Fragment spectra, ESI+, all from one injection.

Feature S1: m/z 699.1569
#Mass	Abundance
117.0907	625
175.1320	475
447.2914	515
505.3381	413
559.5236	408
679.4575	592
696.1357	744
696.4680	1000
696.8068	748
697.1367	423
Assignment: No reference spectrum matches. No formula scored well. Low-mass fragments fit 117.0907 C6H13O2+. Elutes at 10.5 min.

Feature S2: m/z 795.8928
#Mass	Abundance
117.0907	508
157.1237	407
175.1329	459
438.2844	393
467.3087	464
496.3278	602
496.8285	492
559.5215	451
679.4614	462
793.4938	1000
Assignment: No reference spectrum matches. No formula scored well. Low-mass fragments fit 117.0907 C6H13O2+. Elutes at 10.4 min.

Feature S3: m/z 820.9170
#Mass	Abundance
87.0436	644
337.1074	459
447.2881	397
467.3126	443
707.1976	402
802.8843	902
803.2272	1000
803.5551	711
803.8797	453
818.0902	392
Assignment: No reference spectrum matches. No formula scored well. Low-mass fragments fit 87.0436 C4H7O2+. Elutes at 10.7 min.

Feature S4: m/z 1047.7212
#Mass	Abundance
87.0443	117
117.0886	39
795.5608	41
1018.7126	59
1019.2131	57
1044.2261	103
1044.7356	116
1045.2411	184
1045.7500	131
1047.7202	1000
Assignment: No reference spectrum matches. No formula scored well. Low-mass fragments fit 87.0443 C4H7O2+. Elutes at 10.4 min.

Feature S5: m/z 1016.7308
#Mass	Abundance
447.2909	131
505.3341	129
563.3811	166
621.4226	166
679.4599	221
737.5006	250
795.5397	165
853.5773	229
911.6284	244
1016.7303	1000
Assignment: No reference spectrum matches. No formula scored well. Elutes at 10.3 min.

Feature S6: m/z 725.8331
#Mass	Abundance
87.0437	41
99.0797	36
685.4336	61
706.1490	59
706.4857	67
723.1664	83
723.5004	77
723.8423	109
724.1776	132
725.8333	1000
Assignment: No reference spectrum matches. No formula scored well. Low-mass fragments fit 87.0437 C4H7O2+. Elutes at 10.7 min.

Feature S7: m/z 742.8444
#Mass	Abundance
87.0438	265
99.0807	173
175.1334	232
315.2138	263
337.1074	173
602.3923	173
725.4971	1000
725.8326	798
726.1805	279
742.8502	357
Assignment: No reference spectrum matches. No formula scored well. Low-mass fragments fit 99.0807 C6H11O+, 87.0438 C4H7O2+. Elutes at 10.9 min.

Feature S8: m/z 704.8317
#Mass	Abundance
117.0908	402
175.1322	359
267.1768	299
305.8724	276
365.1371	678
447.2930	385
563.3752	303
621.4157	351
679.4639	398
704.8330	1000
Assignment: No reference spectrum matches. No formula scored well. Low-mass fragments fit 117.0908 C6H13O2+. Elutes at 10.5 min.

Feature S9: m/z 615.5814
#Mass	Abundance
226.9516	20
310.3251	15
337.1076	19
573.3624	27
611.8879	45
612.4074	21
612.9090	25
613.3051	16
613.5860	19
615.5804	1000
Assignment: Tentative composition C38H76N2NaO2+. This ion alone may not settle the call. Elutes at 10.8 min.

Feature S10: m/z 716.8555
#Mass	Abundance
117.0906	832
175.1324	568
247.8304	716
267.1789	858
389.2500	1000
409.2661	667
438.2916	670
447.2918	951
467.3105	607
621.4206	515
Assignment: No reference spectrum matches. No formula scored well. Low-mass fragments fit 117.0906 C6H13O2+. Elutes at 10.8 min.

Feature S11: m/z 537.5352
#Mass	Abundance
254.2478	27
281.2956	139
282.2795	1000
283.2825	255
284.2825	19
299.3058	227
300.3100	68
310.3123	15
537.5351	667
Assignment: [M+H]+ of C34H68N2O2; a weak lead is N-[2-(hexadecanoylamino)ethyl]hexadecanamide, CCCCCCCCCCCCCCCC(=O)NCCNC(=O)CCCCCCCCCCCCCCC or something close to it. Likely class: Fatty Acyls. Elutes at 10.5 min.
Possible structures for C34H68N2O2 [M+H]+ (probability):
  N-[2-(hexadecanoylamino)ethyl]hexadecanamide, CCCCCCCCCCCCCCCC(=O)NCCNC(=O)CCCCCCCCCCCCCCC, p=68%
  other, p=32%
Peaks:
  537.5351 = C34H69N2O2+ (precursor)
  299.3058 = C18H39N2O+
  282.2795 = C18H36NO+
  281.2956 = C18H37N2+

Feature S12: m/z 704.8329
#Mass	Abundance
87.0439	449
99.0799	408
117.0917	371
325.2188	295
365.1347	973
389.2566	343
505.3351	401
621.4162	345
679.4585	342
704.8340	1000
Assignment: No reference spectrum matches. No formula scored well. Low-mass fragments fit 87.0439 C4H7O2+. Elutes at 10.5 min.

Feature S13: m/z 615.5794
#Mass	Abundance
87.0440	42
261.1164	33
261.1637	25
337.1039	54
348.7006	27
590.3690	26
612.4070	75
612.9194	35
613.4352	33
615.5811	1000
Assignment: Tentative composition C38H76N2NaO2+. This ion alone may not settle the call. Elutes at 10.8 min.

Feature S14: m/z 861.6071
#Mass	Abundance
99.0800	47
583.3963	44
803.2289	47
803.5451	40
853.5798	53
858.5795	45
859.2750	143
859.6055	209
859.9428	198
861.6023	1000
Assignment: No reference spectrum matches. No formula scored well. Low-mass fragments fit 99.0800 C6H11O+. Elutes at 10.7 min.

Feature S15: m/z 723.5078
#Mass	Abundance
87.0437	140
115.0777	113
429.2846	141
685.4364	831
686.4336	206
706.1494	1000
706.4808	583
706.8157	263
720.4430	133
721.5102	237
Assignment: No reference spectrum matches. No formula scored well. Losses from the precursor: NH3 to 706.4808. Low-mass fragments fit 87.0437 C4H7O2+. Elutes at 10.6 min.

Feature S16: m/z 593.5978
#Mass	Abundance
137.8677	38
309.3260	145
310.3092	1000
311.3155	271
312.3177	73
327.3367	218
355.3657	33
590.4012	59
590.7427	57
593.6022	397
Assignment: Ion formula C38H77N2O2+; adduct and structure open. This scan alone may not settle the call. Elutes at 10.9 min.

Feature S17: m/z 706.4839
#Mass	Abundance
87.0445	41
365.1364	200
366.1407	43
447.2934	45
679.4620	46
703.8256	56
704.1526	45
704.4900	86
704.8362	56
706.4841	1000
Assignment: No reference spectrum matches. No formula scored well. Low-mass fragments fit 87.0445 C4H7O2+. Elutes at 10.5 min.

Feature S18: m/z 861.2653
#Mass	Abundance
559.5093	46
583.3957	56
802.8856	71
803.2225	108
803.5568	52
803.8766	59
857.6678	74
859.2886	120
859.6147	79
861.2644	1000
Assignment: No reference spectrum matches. No formula scored well. Elutes at 10.5 min.

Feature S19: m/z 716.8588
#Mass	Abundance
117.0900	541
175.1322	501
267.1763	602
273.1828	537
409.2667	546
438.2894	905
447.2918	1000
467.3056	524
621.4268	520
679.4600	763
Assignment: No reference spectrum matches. No formula scored well. Elutes at 10.9 min.

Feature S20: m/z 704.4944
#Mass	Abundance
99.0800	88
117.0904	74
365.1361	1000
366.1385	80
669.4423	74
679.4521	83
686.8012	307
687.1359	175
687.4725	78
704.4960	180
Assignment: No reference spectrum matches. No formula scored well. Low-mass fragments fit 99.0800 C6H11O+. Elutes at 10.4 min.

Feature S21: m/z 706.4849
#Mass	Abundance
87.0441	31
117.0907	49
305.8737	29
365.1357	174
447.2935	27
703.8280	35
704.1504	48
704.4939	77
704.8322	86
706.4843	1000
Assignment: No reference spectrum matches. No formula scored well. Low-mass fragments fit 117.0907 C6H13O2+, 87.0441 C4H7O2+. Elutes at 10.5 min.

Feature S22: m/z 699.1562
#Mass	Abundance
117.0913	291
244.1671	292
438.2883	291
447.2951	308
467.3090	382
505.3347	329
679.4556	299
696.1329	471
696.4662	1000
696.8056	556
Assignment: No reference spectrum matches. No formula scored well. Low-mass fragments fit 117.0913 C6H13O2+. Elutes at 10.5 min.

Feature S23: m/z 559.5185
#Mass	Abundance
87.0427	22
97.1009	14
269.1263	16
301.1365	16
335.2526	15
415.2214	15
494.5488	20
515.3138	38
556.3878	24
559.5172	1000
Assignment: Ion formula C34H68N2NaO2+; adduct and structure open. This ion alone may not settle the call. Elutes at 10.4 min.

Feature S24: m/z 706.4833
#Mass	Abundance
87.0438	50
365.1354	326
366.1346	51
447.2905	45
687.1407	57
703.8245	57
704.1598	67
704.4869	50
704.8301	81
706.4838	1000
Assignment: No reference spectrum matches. No formula scored well. Low-mass fragments fit 87.0438 C4H7O2+. Elutes at 10.4 min.

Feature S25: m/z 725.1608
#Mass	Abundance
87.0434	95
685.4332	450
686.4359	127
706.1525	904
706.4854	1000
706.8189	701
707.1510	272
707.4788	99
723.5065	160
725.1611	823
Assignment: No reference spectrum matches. No formula scored well. Losses from the precursor: H2O to 707.1510. Elutes at 10.6 min.

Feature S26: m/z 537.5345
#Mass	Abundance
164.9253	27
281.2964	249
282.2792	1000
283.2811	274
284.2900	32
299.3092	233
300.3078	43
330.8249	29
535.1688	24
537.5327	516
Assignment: [M+H]+ of C34H68N2O2; a weak lead is N-[2-(hexadecanoylamino)ethyl]hexadecanamide, CCCCCCCCCCCCCCCC(=O)NCCNC(=O)CCCCCCCCCCCCCCC or something close to it. This scan alone may not settle the call. Elutes at 10.4 min.
Possible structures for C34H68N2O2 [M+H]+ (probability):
  N-[2-(hexadecanoylamino)ethyl]hexadecanamide, CCCCCCCCCCCCCCCC(=O)NCCNC(=O)CCCCCCCCCCCCCCC, p=70%
  other, p=30%
Peaks:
  537.5327 = C34H69N2O2+ (precursor)
  282.2792 = C18H36NO+

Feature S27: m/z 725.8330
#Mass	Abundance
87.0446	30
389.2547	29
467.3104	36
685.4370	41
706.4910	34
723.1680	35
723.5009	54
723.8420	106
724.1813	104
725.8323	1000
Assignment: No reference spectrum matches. No formula scored well. Low-mass fragments fit 87.0446 C4H7O2+. Elutes at 10.8 min.

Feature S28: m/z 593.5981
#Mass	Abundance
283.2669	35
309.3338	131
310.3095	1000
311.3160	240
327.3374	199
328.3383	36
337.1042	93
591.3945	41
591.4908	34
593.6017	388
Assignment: [M+H]+ of C38H76N2O2; a weak lead is CCCCCCCCCCCCCCCCCC(=O)NCCNC(=O)CCCCCCCCCCCCCCCCC or something close to it. Likely class: Fatty Acyls. Elutes at 10.9 min.
Possible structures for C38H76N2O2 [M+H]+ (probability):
  CCCCCCCCCCCCCCCCCC(=O)NCCNC(=O)CCCCCCCCCCCCCCCCC, p=70%
  CC(C)CCCCCCCCCCCCCCC(=O)NCCNC(=O)CCCCCCCCCCCCCCC(C)C, p=6%
  other, p=24%
Peaks:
  593.6017 = C38H77N2O2+ (precursor)
  327.3374 = C20H43N2O+
  310.3095 = C20H40NO+

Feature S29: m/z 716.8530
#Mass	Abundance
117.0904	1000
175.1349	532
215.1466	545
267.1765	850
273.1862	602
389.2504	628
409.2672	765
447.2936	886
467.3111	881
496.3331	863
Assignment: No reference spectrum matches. No formula scored well. Elutes at 10.9 min.

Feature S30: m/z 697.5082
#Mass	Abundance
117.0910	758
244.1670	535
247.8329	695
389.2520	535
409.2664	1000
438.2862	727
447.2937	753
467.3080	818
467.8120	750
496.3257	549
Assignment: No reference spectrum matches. No formula scored well. Low-mass fragments fit 117.0910 C6H13O2+. Elutes at 10.5 min.

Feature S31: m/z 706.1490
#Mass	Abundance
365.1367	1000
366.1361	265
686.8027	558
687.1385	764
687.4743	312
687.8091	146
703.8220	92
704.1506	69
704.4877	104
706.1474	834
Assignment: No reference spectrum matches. No formula scored well. Elutes at 10.4 min.

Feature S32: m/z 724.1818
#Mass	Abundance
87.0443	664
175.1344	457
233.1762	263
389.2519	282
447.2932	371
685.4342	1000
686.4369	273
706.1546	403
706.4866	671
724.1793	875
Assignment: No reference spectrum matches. No formula scored well. Low-mass fragments fit 87.0443 C4H7O2+. Elutes at 10.7 min.

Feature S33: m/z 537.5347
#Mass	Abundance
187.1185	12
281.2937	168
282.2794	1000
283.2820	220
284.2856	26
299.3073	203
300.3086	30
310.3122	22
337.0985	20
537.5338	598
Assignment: [M+H]+ of C34H68N2O2; a weak lead is N-[2-(hexadecanoylamino)ethyl]hexadecanamide, CCCCCCCCCCCCCCCC(=O)NCCNC(=O)CCCCCCCCCCCCCCC or something close to it. This scan alone may not settle the call. Elutes at 10.4 min.
Possible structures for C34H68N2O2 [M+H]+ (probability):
  N-[2-(hexadecanoylamino)ethyl]hexadecanamide, CCCCCCCCCCCCCCCC(=O)NCCNC(=O)CCCCCCCCCCCCCCC, p=70%
  other, p=30%
Peaks:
  537.5338 = C34H69N2O2+ (precursor)
  282.2794 = C18H36NO+

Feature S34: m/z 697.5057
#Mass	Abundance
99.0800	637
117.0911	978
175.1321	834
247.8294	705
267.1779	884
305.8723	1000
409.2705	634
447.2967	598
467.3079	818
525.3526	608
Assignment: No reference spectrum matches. No formula scored well. Low-mass fragments fit 117.0911 C6H13O2+, 99.0800 C6H11O+. Elutes at 10.6 min.

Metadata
Sample origin: Homo sapiens
MS platform: maXis
Material: feces
Title: Danone fermentation study
Repository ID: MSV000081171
